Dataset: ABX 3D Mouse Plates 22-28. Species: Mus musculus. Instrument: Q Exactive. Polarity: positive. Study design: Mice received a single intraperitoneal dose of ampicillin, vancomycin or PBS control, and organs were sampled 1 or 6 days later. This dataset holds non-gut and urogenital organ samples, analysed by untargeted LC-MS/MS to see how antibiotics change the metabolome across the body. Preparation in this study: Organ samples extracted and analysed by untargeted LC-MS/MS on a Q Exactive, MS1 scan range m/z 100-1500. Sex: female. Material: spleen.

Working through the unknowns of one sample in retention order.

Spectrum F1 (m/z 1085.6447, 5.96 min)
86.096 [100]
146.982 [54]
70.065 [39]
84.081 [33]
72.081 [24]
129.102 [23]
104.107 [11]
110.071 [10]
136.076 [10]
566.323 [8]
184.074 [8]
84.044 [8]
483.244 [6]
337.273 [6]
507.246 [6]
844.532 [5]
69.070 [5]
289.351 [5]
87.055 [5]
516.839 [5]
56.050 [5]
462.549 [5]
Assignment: Small ions: 86.096 C5H12N+, 84.081 C5H10N+, 70.065 C4H8N+.

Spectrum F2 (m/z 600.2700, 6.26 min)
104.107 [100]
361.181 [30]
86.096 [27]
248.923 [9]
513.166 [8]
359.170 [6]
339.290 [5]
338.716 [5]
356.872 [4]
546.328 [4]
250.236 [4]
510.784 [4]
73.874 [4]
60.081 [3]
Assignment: Small ions: 104.107 C5H14NO+, 86.096 C5H12N+.

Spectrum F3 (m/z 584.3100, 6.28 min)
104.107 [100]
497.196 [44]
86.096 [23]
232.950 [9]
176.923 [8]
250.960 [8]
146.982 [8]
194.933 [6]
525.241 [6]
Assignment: Tentatively the lipid LPC 20:3 (C28H52NO7P, [M+K]+). Another ion of the same compound would help confirm this.

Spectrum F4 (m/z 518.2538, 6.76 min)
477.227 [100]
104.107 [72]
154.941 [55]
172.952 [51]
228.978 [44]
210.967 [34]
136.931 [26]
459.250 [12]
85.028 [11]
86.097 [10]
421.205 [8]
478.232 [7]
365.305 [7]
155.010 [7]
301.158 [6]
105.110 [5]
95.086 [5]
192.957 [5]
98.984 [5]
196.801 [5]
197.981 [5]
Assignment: Candidate ion formulas, none certain: C26H41NNaO6S+ (78% of fragment height). Small ions: 104.107 C5H14NO+, 86.097 C5H12N+, 85.028 C4H5O2+.

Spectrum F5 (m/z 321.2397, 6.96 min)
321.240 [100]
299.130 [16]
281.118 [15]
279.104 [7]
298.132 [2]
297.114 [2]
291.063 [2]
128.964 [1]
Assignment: Composition C18H34NaO3+; not identified further. Another ion of the same compound would help confirm this.

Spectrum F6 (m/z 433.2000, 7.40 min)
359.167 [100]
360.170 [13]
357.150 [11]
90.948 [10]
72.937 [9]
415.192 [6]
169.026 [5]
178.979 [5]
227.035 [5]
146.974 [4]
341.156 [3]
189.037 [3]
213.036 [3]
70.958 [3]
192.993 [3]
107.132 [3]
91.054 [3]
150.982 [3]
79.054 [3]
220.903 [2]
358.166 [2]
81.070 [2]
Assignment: Probably not a sample metabolite as such: iron adduct ion, FeC18H37N2O6+.

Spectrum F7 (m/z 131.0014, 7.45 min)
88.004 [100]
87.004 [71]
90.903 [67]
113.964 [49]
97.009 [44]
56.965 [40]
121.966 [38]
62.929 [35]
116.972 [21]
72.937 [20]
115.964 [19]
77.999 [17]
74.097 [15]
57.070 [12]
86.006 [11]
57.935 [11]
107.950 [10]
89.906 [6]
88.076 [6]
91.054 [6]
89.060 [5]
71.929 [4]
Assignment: Unassigned.

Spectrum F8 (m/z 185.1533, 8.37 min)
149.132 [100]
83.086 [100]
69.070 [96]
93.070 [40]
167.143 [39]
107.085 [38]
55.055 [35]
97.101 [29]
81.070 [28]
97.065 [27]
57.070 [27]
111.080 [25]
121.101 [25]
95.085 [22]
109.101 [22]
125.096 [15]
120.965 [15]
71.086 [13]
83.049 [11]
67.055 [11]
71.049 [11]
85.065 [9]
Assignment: Peaks explained: 149.132 C11H17+, 83.086 C6H11+, 69.070 C5H9+. [M+H]+ of C11H20O2; probably delta-Undecalactone, CCCCCCC1CCCC(=O)O1 or a near isomer.
Possible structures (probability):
delta-Undecalactone, CCCCCCC1CCCC(=O)O1 as [M+H]+ 31%
11-hydroxyundecanoic acid, O=C(O)CCCCCCCCCCO as [M+H-H2O]+ 6%
CCCCCCC1(C)CCC(=O)O1 as [M+H]+ 4%
not listed 59%

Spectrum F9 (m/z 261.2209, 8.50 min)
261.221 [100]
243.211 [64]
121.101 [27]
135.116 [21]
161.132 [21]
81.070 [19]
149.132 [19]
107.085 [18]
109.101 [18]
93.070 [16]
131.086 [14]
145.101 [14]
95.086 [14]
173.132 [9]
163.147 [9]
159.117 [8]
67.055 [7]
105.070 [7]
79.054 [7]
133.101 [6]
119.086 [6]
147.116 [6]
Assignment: Tentatively the lipid FA 18:3 (C18H30O2, [M+H-H2O]+).

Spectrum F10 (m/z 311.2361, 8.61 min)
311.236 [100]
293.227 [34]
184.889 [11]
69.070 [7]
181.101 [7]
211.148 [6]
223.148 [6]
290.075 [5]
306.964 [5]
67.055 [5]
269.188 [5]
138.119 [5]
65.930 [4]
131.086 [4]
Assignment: Peaks explained: 293.227 C22H29+, 181.101 C14H13+, 69.070 C5H9+. Tentative composition C22H31O+.
Possible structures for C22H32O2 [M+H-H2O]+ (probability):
CC12CCC(O)CC1CCC1C2CCC23CC=CC(=O)C2CCC13 10%
not listed 90%

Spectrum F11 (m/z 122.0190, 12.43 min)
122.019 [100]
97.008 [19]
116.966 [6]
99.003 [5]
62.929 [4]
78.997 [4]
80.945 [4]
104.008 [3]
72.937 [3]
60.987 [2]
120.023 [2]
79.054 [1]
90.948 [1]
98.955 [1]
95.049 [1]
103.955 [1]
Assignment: Losses from the precursor: H2O to 104.008.
